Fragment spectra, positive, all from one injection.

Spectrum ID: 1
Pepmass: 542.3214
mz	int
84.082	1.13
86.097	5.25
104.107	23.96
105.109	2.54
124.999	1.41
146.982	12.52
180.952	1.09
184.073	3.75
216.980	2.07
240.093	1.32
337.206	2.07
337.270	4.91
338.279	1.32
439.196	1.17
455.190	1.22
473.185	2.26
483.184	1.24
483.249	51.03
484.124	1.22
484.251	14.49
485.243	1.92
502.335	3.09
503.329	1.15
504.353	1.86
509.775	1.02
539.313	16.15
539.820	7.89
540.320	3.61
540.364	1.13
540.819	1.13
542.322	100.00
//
C26H50NNaO7P+; most likely C26H50NO7P as [M+Na]+. No structure assigned. Class: Glycerophospholipids. Estimated probability 0.95. Retention time: 7.3 min.
Annotated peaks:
  542.322 = C26H50NNaO7P+ (precursor)
  483.249 = C23H41NaO7P+ (C3H9N lost)
  104.107 = C5H14NO+
  86.097 = C5H12N+

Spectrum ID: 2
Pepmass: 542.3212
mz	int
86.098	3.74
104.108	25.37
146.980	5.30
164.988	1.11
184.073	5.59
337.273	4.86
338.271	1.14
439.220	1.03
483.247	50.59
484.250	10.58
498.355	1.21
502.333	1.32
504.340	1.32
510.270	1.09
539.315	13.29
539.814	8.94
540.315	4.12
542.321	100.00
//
C26H50NNaO7P+; most likely C26H50NO7P as [M+Na]+. No structure assigned. Class: Glycerophospholipids. Estimated probability 0.95. Retention time: 7.3 min.
Annotated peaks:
  542.321 = C26H50NNaO7P+ (precursor)
  483.247 = C23H41NaO7P+ (C3H9N lost)
  146.980 = C2H5NaO4P+
  104.108 = C5H14NO+
  86.098 = C5H12N+

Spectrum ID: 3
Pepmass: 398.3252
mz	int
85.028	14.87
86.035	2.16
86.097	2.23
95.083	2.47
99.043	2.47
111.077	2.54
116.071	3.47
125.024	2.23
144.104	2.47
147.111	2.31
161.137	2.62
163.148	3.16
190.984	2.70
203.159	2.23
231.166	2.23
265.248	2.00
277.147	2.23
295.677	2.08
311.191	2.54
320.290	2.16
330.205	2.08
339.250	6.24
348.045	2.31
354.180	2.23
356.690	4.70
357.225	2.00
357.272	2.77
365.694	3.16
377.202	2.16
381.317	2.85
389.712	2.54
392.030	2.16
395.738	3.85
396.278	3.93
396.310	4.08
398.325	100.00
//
Ion formula probably C23H44NO4+. Retention time: 7.4 min.

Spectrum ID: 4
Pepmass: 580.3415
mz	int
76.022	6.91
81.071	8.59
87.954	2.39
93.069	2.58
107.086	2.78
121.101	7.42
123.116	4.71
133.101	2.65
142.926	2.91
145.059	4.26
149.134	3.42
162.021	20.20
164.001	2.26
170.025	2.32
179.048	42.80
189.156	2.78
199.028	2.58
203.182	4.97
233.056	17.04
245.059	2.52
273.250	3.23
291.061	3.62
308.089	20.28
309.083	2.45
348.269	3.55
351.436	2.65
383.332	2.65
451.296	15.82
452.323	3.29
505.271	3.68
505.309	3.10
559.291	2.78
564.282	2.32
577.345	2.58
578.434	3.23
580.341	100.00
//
Tentatively CC(C)=CCCC(C)=CCCC(C)=CCCC(C)=CCSCC(NC(=O)CCC(N)C(=O)O)C(=O)NCC(=O)O or a related isomer (C30H49N3O6S, [M+H]+). Class: Carboxylic acids and derivatives. Estimated probability 0.59. Retention time: 7.4 min.
Annotated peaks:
  580.341 = C30H50N3O6S+ (precursor)
  505.309 = C28H45N2O4S+ (C2H5NO2 lost)
  505.271 = C27H41N2O5S+ (C3H9NO lost)
  451.296 = C25H43N2O3S+
  309.083 = C17H13N2O4+
  273.250 = C15H33N2O2+
  203.182 = C12H27S+
  170.025 = C7H8NO2S+
  164.001 = C4H6NO4S+
  162.021 = C5H8NO3S+
  145.059 = C5H9N2O3+
  133.101 = C10H13+
  123.116 = C9H15+
  121.101 = C9H13+
  107.086 = C8H11+
  93.069 = C7H9+
  81.071 = C6H9+
  76.022 = C2H6NS+
Ranked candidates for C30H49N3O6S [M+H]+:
  CC(C)=CCCC(C)=CCCC(C)=CCCC(C)=CCSCC(NC(=O)CCC(N)C(=O)O)C(=O)NCC(=O)O: 0.59
  CC(C)=CCCC(C)=CCCC(C)=CCCC(C)=CCNC(CCC(=O)NC(CS)C(=O)NCC(=O)O)C(=O)O: 0.09
  something else: 0.32

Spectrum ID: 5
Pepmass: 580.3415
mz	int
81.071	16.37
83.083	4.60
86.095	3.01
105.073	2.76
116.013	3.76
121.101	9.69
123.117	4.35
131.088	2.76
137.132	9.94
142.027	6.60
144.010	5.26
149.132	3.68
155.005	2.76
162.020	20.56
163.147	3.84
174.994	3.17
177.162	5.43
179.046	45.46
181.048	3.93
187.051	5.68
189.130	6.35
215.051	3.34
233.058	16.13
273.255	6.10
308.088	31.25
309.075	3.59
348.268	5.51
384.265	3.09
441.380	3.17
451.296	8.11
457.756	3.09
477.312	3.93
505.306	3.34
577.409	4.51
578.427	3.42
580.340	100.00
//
Tentatively CC(C)=CCCC(C)=CCCC(C)=CCCC(C)=CCSCC(NC(=O)CCC(N)C(=O)O)C(=O)NCC(=O)O or a related isomer (C30H49N3O6S, [M+H]+). Class: Carboxylic acids and derivatives. Estimated probability 0.61. Retention time: 7.4 min.
Annotated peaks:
  580.340 = C30H50N3O6S+ (precursor)
  505.306 = C28H45N2O4S+ (C2H5NO2 lost)
  451.296 = C25H43N2O3S+
  441.380 = C29H49N2O+
  215.051 = C13H11OS+
  189.130 = C10H21OS+
  181.048 = C9H9O4+
  177.162 = C13H21+
  163.147 = C12H19+
  162.020 = C5H8NO3S+
  149.132 = C11H17+
  144.010 = C5H6NO2S+
  137.132 = C10H17+
  131.088 = C7H15S+
  123.117 = C9H15+
  121.101 = C9H13+
  105.073 = C5H13S+
  86.095 = C5H12N+
  83.083 = C6H11+
  81.071 = C6H9+
Ranked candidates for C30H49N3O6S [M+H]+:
  CC(C)=CCCC(C)=CCCC(C)=CCCC(C)=CCSCC(NC(=O)CCC(N)C(=O)O)C(=O)NCC(=O)O: 0.61
  CC(C)=CCCC(C)=CCCC(C)=CCCC(C)=CCNC(CCC(=O)NC(CS)C(=O)NCC(=O)O)C(=O)O: 0.09
  something else: 0.30

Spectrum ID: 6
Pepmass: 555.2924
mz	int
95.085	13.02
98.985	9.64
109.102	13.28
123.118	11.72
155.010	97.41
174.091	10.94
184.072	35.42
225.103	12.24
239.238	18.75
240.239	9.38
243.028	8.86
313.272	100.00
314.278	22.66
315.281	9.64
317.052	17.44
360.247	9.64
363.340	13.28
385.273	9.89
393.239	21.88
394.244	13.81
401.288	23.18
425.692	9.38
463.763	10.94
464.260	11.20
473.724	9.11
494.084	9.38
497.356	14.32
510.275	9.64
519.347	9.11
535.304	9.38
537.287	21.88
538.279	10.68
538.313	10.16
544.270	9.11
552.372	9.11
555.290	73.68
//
Mass differences fit C6H10O5 to 393.239. Fragments with one fitting formula: 109.102 C8H13+. Retention time: 7.4 min.

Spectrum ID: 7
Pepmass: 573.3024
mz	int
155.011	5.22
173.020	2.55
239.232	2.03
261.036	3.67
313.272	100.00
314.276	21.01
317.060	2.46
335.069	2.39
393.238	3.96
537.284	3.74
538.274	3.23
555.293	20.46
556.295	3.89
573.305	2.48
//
Probably LPI 16:0, C25H49O12P, as [M+H]+. Estimated probability 0.87. Retention time: 7.4 min.
Annotated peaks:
  573.305 = C25H50O12P+ (precursor)
  555.293 = C25H48O11P+ (H2O lost)
  313.272 = C19H37O3+

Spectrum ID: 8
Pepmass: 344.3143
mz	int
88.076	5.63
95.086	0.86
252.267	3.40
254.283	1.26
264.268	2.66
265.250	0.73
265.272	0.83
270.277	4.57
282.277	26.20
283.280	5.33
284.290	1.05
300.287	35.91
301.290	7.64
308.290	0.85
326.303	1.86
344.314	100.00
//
C20H42NO3+; most likely C20H41NO3 as [M+H]+. No structure assigned. Estimated probability 0.74. Retention time: 7.4 min.
Annotated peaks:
  344.314 = C20H42NO3+ (precursor)
  326.303 = C20H40NO2+ (H2O lost)
  300.287 = C18H38NO2+ (C2H4O lost)
  282.277 = C18H36NO+ (C2H6O2 lost)
  270.277 = C17H36NO+ (C3H6O2 lost)
  264.268 = C18H34N+ (C2H8O3 lost)
  252.267 = C17H34N+ (C3H8O3 lost)
  88.076 = C4H10NO+
Ranked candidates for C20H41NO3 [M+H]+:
  4-(hydroxymethyl)-2-methyl-6-tetradecyl-1,3-oxazinan-5-ol, CCCCCCCCCCCCCCC1OC(C)NC(CO)C1O: 0.10
  something else: 0.90

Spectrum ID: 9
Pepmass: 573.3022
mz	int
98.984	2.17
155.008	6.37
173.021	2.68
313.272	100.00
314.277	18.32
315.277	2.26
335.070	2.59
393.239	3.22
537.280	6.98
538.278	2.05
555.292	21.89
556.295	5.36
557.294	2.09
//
Probably LPI 16:0, C25H49O12P, as [M+H]+. Estimated probability 0.87. Retention time: 7.4 min.
Annotated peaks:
  555.292 = C25H48O11P+ (H2O lost)
  537.280 = C25H46O10P+ (2 H2O lost)
  313.272 = C19H37O3+
  155.008 = C3H8O5P+

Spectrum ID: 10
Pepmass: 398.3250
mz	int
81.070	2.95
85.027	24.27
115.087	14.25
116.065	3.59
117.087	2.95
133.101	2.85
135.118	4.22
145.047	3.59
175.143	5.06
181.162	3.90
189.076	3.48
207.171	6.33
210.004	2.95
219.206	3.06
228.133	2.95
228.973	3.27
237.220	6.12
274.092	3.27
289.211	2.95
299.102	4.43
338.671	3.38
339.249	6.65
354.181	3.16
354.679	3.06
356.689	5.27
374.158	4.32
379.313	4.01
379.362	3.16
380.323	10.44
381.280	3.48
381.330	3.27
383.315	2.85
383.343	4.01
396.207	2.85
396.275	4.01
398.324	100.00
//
Ion formula probably C23H44NO4+. Retention time: 7.4 min.

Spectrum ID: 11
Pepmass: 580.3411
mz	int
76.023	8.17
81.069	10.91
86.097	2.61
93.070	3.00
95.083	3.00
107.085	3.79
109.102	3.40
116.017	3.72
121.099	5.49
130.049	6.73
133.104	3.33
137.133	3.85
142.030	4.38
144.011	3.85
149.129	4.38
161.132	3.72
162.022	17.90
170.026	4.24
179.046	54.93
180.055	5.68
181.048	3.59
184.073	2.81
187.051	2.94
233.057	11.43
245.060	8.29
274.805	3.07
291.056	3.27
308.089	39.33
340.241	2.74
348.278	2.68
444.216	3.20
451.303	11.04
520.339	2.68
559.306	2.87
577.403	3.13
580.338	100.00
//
Tentatively CC(C)=CCCC(C)=CCCC(C)=CCCC(C)=CCSCC(NC(=O)CCC(N)C(=O)O)C(=O)NCC(=O)O or a related isomer (C30H49N3O6S, [M+H]+). Class: Carboxylic acids and derivatives. Estimated probability 0.62. Retention time: 7.4 min.
Annotated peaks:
  580.338 = C30H50N3O6S+ (precursor)
  444.216 = C20H34N3O6S+
  181.048 = C9H9O4+
  180.055 = C11H6N3+
  170.026 = C7H8NO2S+
  162.022 = C5H8NO3S+
  161.132 = C12H17+
  149.129 = C6H17N2O2+
  144.011 = C5H6NO2S+
  142.030 = C6H8NOS+
  137.133 = C10H17+
  133.104 = C7H17S+
  130.049 = C5H8NO3+
  116.017 = C4H6NOS+
  109.102 = C8H13+
  107.085 = C8H11+
  93.070 = C7H9+
  86.097 = C5H12N+
  81.069 = C6H9+
  76.023 = C2H6NS+
Ranked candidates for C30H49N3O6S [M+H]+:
  CC(C)=CCCC(C)=CCCC(C)=CCCC(C)=CCSCC(NC(=O)CCC(N)C(=O)O)C(=O)NCC(=O)O: 0.62
  CC(C)=CCCC(C)=CCCC(C)=CCCC(C)=CCNC(CCC(=O)NC(CS)C(=O)NCC(=O)O)C(=O)O: 0.09
  something else: 0.29

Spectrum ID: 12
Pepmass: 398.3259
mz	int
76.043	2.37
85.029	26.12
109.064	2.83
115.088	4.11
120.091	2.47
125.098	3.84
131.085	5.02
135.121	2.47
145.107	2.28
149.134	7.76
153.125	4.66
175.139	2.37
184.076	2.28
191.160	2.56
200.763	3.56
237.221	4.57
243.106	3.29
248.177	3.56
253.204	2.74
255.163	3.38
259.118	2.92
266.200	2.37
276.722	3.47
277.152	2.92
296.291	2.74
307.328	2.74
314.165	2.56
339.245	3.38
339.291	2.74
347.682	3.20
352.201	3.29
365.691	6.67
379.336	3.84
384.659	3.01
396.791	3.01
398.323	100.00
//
Ion formula probably C23H44NO4+. Retention time: 7.4 min.

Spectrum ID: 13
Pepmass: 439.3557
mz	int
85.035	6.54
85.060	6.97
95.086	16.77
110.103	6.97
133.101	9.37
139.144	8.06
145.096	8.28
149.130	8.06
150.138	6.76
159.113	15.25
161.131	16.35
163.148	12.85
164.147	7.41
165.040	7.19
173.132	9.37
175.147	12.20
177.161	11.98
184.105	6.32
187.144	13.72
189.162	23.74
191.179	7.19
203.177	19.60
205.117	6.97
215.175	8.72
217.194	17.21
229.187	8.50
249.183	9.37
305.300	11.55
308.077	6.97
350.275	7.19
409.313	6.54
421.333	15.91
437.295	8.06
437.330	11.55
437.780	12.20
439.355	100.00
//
Ion formula C30H47O2+; adduct and structure open. Retention time: 7.4 min.

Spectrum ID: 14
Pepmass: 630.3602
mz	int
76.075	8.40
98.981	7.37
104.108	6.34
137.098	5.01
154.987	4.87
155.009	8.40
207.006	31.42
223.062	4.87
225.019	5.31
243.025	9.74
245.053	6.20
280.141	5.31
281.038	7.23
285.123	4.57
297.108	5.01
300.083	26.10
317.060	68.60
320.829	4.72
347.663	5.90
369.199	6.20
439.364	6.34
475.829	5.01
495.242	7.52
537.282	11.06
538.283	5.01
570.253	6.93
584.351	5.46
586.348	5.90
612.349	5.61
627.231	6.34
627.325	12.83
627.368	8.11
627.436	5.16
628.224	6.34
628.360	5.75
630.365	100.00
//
Fragments with one fitting formula: 104.108 C5H14NO+, 76.075 C3H10NO+. Retention time: 7.5 min.

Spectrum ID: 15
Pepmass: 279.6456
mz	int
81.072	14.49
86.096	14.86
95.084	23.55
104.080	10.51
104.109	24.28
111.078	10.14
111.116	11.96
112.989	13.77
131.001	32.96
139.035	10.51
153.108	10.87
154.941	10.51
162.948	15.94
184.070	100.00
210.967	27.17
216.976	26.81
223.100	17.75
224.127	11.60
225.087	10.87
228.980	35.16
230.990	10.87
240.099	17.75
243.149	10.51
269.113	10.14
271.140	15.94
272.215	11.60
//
Not annotated. Retention time: 7.3 min.

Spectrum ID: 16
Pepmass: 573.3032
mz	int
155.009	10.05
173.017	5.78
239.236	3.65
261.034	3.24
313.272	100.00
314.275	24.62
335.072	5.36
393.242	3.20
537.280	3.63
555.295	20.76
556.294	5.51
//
Probably LPI 16:0, C25H49O12P, as [M+H]+. Estimated probability 0.88. Retention time: 7.4 min.
Annotated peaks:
  555.295 = C25H48O11P+ (H2O lost)
  335.072 = C9H20O11P+
  313.272 = C19H37O3+
  155.009 = C3H8O5P+

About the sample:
Sample origin: Mus musculus
Instrument: maXis
Sample: treatment: normal chow diet; strain: C57Bl/6; extract: ethanol-water (9:1); antibiotics: none; time: 6 months; method: reverse phase C18, ESI positive, maXis Impact HD; material: feces
Data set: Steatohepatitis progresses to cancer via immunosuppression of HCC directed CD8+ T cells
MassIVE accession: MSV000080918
